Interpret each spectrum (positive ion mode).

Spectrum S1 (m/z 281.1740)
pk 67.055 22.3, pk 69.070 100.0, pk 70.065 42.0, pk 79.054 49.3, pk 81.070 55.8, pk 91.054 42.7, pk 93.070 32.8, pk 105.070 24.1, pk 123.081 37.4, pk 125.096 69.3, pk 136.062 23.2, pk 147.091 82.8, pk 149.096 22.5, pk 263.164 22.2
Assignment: Precursor loses H2O to 263.164. Small ions: 149.096 C10H13O+, 147.091 C9H11N2+, 136.062 C5H6N5+, 125.096 C8H13O+, 123.081 C8H11O+, 105.070 C8H9+, 93.070 C7H9+, 91.054 C7H7+, 81.070 C6H9+, 79.054 C6H7+, 70.065 C4H8N+, 69.070 C5H9+, 67.055 C5H7+. Often a marker: 136.062 (protonated adenine), 91.054 (benzyl or tropylium), 70.065 (proline immonium); isomers are possible. Retention 127 s.

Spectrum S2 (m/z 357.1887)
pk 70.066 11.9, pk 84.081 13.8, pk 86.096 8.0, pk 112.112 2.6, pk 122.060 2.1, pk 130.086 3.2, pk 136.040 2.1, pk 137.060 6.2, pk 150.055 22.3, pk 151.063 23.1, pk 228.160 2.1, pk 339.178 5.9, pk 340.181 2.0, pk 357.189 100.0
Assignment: Precursor loses H2O to 339.178. Small ions: 130.086 C6H12NO2+, 122.060 C7H8NO+, 112.112 C7H14N+, 86.096 C5H12N+, 84.081 C5H10N+, 70.066 C4H8N+. Often a marker: 86.096 (leucine or isoleucine immonium), 84.081 (lysine or pipecolate immonium), 70.066 (proline immonium); isomers are possible. Retention 126 s.

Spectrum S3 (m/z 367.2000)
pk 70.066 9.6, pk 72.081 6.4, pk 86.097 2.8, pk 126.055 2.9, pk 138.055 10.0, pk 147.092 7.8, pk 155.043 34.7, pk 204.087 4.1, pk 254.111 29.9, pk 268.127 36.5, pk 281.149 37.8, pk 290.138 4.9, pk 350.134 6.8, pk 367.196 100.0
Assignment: Small ions: 147.092 C9H11N2+, 138.055 C7H8NO2+, 126.055 C6H8NO2+, 86.097 C5H12N+, 72.081 C4H10N+, 70.066 C4H8N+. Often a marker: 70.066 (proline immonium); isomers are possible. Retention 126 s.

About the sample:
Species: Homo sapiens
MS platform: Q Exactive
Preparation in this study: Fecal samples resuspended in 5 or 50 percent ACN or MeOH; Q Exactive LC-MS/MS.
Material: feces
Extract: 5% acetonitrile
Dataset: Fecal characterization test dataset
Accession: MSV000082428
